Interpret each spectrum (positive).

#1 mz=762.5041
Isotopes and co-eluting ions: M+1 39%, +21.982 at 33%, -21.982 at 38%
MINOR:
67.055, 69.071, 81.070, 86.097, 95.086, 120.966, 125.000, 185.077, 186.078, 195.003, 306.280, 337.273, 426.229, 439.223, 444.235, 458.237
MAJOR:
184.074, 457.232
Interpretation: Ion formula probably C41H74NNaO8P+. Eluted at 689 s. Collision energy 40.
Candidates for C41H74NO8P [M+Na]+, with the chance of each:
  0.30 LNAPE 18:2/N-18:2, CCCCCC=CCC=CCCCCCCCC(=O)NCCOP(=O)(O)OCC(O)COC(=O)CCCCCCCC=CCC=CCCCCC
  0.70 something else
Peak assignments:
  67.055 = C5H7+
  81.070 = C6H9+
  86.097 = C5H12N+
  95.086 = C7H11+
  195.003 = C3H9NaO6P+
  306.280 = C20H36NO+
  439.223 = C21H37NaO6P+
  457.232 = C21H39NaO7P+

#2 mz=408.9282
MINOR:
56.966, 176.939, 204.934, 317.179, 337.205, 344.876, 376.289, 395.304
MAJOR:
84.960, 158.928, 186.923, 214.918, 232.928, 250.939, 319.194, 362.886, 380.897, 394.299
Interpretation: Reads as inorganic or metal-containing ion. The spectrum may be mixed. Eluted at 690 s. Collision energy 40.

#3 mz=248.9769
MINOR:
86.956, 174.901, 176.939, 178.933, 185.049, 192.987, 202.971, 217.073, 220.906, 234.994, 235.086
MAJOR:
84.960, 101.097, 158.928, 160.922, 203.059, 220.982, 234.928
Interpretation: Reads as inorganic or metal-containing ion. The spectrum may be mixed. Eluted at 690 s. Collision energy 40.

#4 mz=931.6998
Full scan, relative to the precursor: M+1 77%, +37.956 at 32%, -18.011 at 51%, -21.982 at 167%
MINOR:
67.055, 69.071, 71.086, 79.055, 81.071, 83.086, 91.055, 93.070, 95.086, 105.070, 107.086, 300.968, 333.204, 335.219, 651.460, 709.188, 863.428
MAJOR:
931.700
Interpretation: Ion formula probably C57H96NaO8+. Eluted at 690 s. Collision energy 40.
Peak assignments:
  67.055 = C5H7+
  69.071 = C5H9+
  71.086 = C5H11+
  79.055 = C6H7+
  81.071 = C6H9+
  83.086 = C6H11+
  91.055 = C7H7+
  93.070 = C7H9+
  95.086 = C7H11+
  105.070 = C8H9+
  107.086 = C8H11+
  333.204 = C18H30NaO4+
  335.219 = C18H32NaO4+
  651.460 = C39H64NaO6+
  931.700 = C57H96NaO8+ precursor

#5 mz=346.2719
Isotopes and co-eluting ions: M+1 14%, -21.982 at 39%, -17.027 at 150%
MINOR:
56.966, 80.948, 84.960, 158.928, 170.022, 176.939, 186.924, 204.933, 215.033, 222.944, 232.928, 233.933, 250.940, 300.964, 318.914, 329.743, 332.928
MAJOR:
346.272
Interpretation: No confident formula. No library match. Eluted at 690 s. Collision energy 40.

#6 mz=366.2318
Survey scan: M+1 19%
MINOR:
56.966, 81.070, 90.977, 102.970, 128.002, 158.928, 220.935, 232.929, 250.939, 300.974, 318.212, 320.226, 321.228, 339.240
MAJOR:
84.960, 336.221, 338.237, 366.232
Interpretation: Precursor loses CO to 338.237, CH2O to 336.221, CH2O2 to 320.226. No confident formula. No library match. Eluted at 690 s. Collision energy 40.

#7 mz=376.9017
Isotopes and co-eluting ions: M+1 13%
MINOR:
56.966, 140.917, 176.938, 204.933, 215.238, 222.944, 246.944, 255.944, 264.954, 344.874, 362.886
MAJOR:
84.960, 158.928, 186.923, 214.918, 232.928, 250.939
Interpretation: Reads as inorganic or metal-containing ion. Eluted at 691 s. Collision energy 40.

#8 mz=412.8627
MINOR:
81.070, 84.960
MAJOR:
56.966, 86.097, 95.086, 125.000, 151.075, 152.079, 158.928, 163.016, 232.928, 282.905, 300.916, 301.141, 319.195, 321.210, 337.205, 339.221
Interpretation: By mass alone: 95.086 C7H11+, 86.097 C5H12N+, 81.070 C6H9+. No confident formula. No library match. The spectrum may be mixed. Eluted at 691 s. Collision energy 40.

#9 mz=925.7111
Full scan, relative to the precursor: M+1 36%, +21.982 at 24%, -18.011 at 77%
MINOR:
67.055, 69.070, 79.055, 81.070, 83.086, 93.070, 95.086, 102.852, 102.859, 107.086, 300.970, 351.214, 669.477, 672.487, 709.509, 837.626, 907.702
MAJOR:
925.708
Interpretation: Ion formula probably C55H98NaO9+. Another ion of the same compound would help confirm this. Eluted at 691 s. Collision energy 40.
Peak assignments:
  67.055 = C5H7+
  69.070 = C5H9+
  79.055 = C6H7+
  81.070 = C6H9+
  83.086 = C6H11+
  93.070 = C7H9+
  95.086 = C7H11+
  107.086 = C8H11+
  351.214 = C18H32NaO5+
  837.626 = C50H86NaO8+ loss of C5H12O
  907.702 = C55H96NaO8+ loss of H2O
  925.708 = C55H98NaO9+ precursor

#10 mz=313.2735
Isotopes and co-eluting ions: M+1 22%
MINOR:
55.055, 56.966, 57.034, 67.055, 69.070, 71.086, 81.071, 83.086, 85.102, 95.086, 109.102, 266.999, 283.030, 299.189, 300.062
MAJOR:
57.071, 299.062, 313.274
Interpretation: By mass alone: 109.102 C8H13+, 95.086 C7H11+, 85.102 C6H13+, 83.086 C6H11+, 81.071 C6H9+, 71.086 C5H11+, 69.070 C5H9+, 67.055 C5H7+, 57.071 C4H9+, 57.034 C3H5O+, 55.055 C4H7+. No confident formula. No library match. Eluted at 692 s. Collision energy 40.

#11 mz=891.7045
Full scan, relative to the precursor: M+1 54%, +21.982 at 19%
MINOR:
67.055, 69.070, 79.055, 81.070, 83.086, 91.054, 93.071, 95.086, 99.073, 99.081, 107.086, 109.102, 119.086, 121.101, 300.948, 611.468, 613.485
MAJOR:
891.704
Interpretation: C55H96NaO7+; most likely C55H96O7 as [M+Na]+. No structure assigned. Class: Glycerolipids. Eluted at 692 s. Collision energy 40.
Peak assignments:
  67.055 = C5H7+
  69.070 = C5H9+
  79.055 = C6H7+
  81.070 = C6H9+
  83.086 = C6H11+
  91.054 = C7H7+
  93.071 = C7H9+
  95.086 = C7H11+
  99.081 = C6H11O+
  107.086 = C8H11+
  109.102 = C8H13+
  119.086 = C9H11+
  121.101 = C9H13+
  891.704 = C55H96NaO7+ precursor

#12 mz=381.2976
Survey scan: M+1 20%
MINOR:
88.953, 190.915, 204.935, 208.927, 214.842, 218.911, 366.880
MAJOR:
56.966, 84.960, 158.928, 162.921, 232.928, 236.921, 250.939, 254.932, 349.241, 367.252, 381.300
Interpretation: No confident formula. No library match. Eluted at 692 s. Collision energy 40.

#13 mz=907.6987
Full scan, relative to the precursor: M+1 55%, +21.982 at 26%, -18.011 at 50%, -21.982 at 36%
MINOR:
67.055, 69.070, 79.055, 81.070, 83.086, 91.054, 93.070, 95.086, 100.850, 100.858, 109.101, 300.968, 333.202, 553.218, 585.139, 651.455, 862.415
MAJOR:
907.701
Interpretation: Ion formula probably C55H96NaO8+. Eluted at 692 s. Collision energy 40.
Peak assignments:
  67.055 = C5H7+
  69.070 = C5H9+
  79.055 = C6H7+
  81.070 = C6H9+
  83.086 = C6H11+
  91.054 = C7H7+
  93.070 = C7H9+
  95.086 = C7H11+
  109.101 = C8H13+
  907.701 = C55H96NaO8+ precursor

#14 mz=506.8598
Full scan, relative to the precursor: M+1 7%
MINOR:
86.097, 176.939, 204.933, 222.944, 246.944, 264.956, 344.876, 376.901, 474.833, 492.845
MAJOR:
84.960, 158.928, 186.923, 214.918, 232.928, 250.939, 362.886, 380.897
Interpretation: Reads as inorganic or metal-containing ion. Eluted at 692 s. Collision energy 40.

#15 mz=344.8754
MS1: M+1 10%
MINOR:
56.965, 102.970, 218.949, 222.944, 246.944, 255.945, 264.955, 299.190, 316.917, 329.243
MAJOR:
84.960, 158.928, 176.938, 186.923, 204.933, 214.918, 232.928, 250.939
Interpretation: Reads as inorganic or metal-containing ion. Eluted at 693 s. Collision energy 40.

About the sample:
Organism or sample type: Triticum aestivum
Mass spectrometer: Thermo Q Exactive HF-X Orbitrap
Method: positive polarity, C18
Extract: 80% methanol
Strain: Zhoumai 22
Material: grain
Sample: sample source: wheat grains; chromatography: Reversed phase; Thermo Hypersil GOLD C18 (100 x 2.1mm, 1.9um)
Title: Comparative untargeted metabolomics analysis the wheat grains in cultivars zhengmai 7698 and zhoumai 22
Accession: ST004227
